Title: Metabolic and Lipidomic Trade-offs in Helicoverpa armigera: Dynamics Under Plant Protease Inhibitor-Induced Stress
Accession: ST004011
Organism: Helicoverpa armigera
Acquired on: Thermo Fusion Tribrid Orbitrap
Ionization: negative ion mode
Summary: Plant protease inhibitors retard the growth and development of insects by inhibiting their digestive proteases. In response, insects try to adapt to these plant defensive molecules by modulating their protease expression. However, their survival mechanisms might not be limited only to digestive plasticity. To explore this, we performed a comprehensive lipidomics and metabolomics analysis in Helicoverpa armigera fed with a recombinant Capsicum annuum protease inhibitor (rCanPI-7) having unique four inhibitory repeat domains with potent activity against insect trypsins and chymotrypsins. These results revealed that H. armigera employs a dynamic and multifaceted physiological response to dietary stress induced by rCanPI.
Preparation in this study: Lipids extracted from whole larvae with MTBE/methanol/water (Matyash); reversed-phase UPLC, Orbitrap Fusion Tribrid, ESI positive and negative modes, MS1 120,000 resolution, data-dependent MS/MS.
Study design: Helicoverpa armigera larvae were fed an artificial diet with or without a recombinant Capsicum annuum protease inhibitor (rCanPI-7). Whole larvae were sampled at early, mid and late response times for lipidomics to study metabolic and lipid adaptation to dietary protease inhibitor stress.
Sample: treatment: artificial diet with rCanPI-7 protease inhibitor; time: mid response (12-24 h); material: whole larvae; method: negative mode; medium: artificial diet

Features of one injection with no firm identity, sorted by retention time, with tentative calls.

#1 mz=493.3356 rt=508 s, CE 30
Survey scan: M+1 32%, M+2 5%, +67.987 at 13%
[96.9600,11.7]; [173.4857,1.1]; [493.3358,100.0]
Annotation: Likely formula C29H50O4S ([M-H]-, ion C29H49O4S-). Likely class: Steroids and steroid derivatives. A better scan would help confirm this.
Peaks: 96.9600 HO4S- | 493.3358 C29H49O4S- (precursor)
Possible structures for C29H50O4S [M-H]- (probability): CCC(CCC(C)C1CCC2C3=CCC4CC(OS(=O)(=O)O)CCC4(C)C3CCC21C)C(C)C, p=17% | CC(C)CCCC(C)C1CCC2(C)C3CC=C4CC(OS(=O)(=O)O)CCC4(C)C3(C)CCC12C, p=3% | none of these, p=80%

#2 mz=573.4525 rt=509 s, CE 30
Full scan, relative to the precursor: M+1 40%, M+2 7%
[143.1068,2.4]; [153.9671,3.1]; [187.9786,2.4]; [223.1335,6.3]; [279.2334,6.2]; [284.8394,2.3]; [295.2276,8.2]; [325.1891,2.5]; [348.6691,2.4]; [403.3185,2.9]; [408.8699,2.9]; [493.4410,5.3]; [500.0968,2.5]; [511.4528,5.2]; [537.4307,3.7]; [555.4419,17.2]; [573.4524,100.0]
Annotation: Likely formula C36H62O5 ([M-H]-, ion C36H61O5-).
Peaks: 143.1068 C8H15O2- | 223.1335 C13H19O3- | 279.2334 C18H31O2- | 295.2276 C18H31O3- | 493.4410 C35H57O- (loss of CH4O4) | 511.4528 C35H59O2- (loss of CH2O3) | 537.4307 C36H57O3- (loss of 2 H2O) | 555.4419 C36H59O4- (loss of H2O) | 573.4524 C36H61O5- (precursor)

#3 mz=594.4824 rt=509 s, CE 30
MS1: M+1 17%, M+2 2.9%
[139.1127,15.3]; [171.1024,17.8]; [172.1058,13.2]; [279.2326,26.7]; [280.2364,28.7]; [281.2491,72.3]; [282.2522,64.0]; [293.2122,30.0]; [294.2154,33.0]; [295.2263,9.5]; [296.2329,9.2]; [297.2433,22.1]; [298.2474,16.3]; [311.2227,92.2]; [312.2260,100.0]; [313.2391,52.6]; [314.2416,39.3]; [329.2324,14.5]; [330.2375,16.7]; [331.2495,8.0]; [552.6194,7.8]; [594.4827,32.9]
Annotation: Likely formula C36H66O6 ([M-H]-, ion C36H65O6-). Likely class: Fatty Acyls. The selected precursor is its M+1 isotope peak.

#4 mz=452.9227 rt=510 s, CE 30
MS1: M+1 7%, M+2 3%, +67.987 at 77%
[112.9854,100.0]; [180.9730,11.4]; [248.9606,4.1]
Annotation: Likely salt cluster ion: C7H7O14Na6-.

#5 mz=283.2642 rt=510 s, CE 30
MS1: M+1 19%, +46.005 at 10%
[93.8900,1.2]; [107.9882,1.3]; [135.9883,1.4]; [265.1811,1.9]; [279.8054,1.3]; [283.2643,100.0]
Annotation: Best ion formula, uncertain: C18H35O2-.

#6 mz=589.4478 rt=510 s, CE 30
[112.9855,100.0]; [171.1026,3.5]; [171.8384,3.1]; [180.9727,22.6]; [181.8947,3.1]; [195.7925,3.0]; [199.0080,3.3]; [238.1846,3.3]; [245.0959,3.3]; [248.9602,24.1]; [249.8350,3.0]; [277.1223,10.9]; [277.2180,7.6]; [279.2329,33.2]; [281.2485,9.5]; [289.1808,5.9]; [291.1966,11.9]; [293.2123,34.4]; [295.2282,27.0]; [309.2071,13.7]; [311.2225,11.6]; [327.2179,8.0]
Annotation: Best ion formula, uncertain: C34H62NaO6-. Another ion of the same compound would help confirm this. The spectrum may be mixed.
Peaks: 112.9855 C2H2NaO4- | 277.2180 C18H29O2- | 279.2329 C18H31O2- | 281.2485 C18H33O2- | 289.1808 C18H25O3- | 291.1966 C18H27O3- | 293.2123 C18H29O3- | 295.2282 C18H31O3- | 309.2071 C18H29O4- | 311.2225 C18H31O4- | 327.2179 C18H31O5-

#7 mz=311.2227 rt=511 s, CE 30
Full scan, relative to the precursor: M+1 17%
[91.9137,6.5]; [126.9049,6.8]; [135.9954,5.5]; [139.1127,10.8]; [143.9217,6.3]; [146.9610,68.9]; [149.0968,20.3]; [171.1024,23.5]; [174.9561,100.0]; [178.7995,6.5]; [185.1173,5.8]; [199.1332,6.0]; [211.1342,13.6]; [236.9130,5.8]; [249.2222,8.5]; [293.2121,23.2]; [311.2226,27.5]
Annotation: Best ion formula, uncertain: C18H31O4-.

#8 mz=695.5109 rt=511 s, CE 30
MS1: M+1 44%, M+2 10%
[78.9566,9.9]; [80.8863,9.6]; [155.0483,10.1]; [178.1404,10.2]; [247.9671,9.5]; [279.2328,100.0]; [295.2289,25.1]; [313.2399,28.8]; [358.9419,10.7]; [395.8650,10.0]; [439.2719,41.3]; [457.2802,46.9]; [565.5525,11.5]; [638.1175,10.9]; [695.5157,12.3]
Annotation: Best ion formula, uncertain: C40H71O9-. Another ion of the same compound would help confirm this.
Peaks: 279.2328 C18H31O2- | 295.2289 C18H31O3- | 313.2399 C18H33O4- | 439.2719 C24H39O7- | 457.2802 C24H41O8- | 695.5157 C40H71O9- (precursor)

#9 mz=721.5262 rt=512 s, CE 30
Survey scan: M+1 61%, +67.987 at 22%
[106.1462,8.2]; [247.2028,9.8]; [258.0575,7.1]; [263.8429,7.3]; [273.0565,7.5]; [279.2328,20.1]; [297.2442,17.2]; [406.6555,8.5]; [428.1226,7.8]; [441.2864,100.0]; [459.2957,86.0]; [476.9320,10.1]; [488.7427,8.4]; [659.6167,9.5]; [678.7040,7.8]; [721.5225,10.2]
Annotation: Best ion formula, uncertain: C42H73O9-.
Peaks: 279.2328 C18H31O2- | 297.2442 C18H33O3- | 441.2864 C24H41O7- | 459.2957 C24H43O8- | 721.5225 C42H73O9- (precursor)

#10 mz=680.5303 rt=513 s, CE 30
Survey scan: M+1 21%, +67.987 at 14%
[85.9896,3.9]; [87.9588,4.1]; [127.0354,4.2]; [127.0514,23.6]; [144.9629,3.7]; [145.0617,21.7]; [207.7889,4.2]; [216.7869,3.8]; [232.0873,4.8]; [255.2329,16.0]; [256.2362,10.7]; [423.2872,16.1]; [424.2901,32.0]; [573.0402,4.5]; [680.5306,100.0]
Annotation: The ion is C39H71N2O7-. Likely class: Carboxylic acids and derivatives. The selected precursor is its M+1 isotope peak.

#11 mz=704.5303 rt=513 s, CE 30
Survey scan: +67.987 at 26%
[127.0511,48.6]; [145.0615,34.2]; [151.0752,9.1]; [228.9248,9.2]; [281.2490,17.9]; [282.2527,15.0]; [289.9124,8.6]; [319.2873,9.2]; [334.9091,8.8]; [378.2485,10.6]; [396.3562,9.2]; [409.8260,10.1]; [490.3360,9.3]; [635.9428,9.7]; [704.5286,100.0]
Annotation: No confident match or formula.

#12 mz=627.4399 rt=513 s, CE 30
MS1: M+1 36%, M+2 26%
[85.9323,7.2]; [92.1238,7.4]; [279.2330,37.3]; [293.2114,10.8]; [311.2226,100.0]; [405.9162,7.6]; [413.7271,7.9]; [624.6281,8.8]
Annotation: [M+Cl]- of C36H64O6; a weak lead is CCCCCCCCC=CCCCCCCC(OC(=O)CCCCCCCC=CCCCCCCCC(=O)O)C(=O)O or something close to it. Likely class: Fatty Acyls. Another ion of the same compound would help confirm this.
Peaks: 279.2330 C18H31O2- | 293.2114 C18H29O3- | 311.2226 C18H31O4-

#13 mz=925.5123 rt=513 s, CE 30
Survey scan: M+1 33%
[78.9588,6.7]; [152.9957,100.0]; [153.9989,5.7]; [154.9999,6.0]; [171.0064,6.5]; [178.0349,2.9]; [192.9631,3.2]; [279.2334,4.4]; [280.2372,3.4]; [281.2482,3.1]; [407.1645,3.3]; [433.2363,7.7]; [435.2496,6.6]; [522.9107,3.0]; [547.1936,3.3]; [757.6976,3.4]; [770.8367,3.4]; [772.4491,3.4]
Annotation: [M-H]- of C45H82O15P2: DLCL 36:4, CCCCCC=CC=CCCCCCCCCC(=O)OCC(O)COP(=O)(O)OCC(O)COP(=O)(O)OCC(O)COC(=O)CCCCCCCCC=CC=CCCCCC, or an isomer much like it. Likely class: Glycerophospholipids. The selected precursor is its M+2 isotope peak.

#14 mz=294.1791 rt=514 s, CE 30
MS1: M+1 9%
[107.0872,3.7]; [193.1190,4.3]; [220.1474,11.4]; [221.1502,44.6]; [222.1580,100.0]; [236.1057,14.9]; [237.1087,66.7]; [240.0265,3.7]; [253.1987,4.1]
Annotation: The ion is C17H25O4-. The selected precursor is its M+1 isotope peak.

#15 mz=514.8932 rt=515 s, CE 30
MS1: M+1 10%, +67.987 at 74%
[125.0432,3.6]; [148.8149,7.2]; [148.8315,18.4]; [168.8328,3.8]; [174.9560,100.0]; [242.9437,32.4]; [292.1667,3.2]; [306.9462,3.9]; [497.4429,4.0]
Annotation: Likely inorganic or metal-containing ion.

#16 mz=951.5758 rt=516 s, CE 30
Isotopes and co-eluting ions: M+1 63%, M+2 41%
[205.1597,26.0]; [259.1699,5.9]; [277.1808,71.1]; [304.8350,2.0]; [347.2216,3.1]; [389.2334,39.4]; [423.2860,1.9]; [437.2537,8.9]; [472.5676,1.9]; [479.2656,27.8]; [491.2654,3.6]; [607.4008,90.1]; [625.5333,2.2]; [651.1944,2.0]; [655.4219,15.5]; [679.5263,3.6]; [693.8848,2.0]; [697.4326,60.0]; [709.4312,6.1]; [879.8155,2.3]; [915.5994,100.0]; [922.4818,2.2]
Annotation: Likely formula C56H84O10 ([M+Cl]-, ion C56H84ClO10-).
Peaks: 205.1597 C14H21O- | 259.1699 C17H23O2- | 277.1808 C17H25O3- | 389.2334 C23H33O5- | 437.2537 C24H37O7- | 479.2656 C26H39O8- | 697.4326 C41H61O9- | 709.4312 C42H61O9- | 915.5994 C56H83O10- (loss of HCl)
Possible structures for C56H84O10 [M+Cl]- (probability): CC(C)(C)c1cc(CCC(=O)OCC(CO)(COC(=O)CCc2cc(C(C)(C)C)c(O)c(C(C)(C)C)c2)COC(=O)CCc2cc(C(C)(C)C)c(O)c(C(C)(C)C)c2)cc(C(C)(C)C)c1O, p=50% | none of these, p=50%

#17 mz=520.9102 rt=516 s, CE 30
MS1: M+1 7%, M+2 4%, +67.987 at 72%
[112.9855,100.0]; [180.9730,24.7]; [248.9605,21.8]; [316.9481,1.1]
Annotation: Likely inorganic or metal-containing ion.

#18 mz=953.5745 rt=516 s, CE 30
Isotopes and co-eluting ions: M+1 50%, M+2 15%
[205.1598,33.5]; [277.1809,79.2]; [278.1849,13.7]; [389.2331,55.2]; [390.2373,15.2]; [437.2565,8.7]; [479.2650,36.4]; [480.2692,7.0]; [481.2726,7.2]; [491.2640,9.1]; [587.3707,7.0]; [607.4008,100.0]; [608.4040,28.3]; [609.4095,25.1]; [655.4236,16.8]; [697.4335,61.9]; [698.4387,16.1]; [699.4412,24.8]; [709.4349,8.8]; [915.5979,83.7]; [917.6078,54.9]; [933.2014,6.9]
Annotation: Best ion formula, uncertain: C56H84ClO10-. The selected precursor is its M+2 isotope peak.

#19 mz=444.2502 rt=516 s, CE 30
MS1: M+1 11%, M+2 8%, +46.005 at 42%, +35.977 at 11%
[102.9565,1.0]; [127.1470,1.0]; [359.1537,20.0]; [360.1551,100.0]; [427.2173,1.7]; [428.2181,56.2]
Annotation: Formula candidates: C24H34N3O5-, score 0.40.

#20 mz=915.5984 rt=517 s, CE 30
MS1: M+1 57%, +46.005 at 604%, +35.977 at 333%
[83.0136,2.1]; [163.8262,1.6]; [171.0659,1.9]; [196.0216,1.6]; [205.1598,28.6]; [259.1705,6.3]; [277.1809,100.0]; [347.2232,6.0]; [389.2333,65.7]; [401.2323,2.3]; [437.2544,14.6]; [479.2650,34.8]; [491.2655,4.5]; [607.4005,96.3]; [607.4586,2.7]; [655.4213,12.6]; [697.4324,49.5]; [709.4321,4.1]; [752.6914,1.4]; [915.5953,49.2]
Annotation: [M-H]- of C56H84O10; best candidate, uncertain: CC(C)(C)c1cc(CCC(=O)OCC(CO)(COC(=O)CCc2cc(C(C)(C)C)c(O)c(C(C)(C)C)c2)COC(=O)CCc2cc(C(C)(C)C)c(O)c(C(C)(C)C)c2)cc(C(C)(C)C)c1O. Likely class: Benzene and substituted derivatives.
Peaks: 205.1598 C14H21O- | 259.1705 C17H23O2- | 277.1809 C17H25O3- | 347.2232 C21H31O4- | 389.2333 C23H33O5- | 437.2544 C24H37O7- | 479.2650 C26H39O8- | 491.2655 C27H39O8- | 607.4005 C38H55O6- | 655.4213 C39H59O8- | 697.4324 C41H61O9- | 709.4321 C42H61O9- | 915.5953 C56H83O10- (precursor)
Possible structures for C56H84O10 [M-H]- (probability): CC(C)(C)c1cc(CCC(=O)OCC(CO)(COC(=O)CCc2cc(C(C)(C)C)c(O)c(C(C)(C)C)c2)COC(=O)CCc2cc(C(C)(C)C)c(O)c(C(C)(C)C)c2)cc(C(C)(C)C)c1O, p=62% | none of these, p=38%

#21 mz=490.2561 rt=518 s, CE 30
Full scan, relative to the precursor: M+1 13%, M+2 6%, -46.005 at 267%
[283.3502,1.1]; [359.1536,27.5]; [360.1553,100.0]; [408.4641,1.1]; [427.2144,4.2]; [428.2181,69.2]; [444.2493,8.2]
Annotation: Formula candidates: C25H36N3O7-, score 0.43.

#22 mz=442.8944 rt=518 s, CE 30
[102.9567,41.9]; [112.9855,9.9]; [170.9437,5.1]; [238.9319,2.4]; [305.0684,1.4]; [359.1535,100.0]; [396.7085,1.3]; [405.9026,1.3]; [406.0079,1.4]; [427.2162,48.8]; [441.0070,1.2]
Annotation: Likely inorganic or metal-containing ion. The spectrum may be mixed.
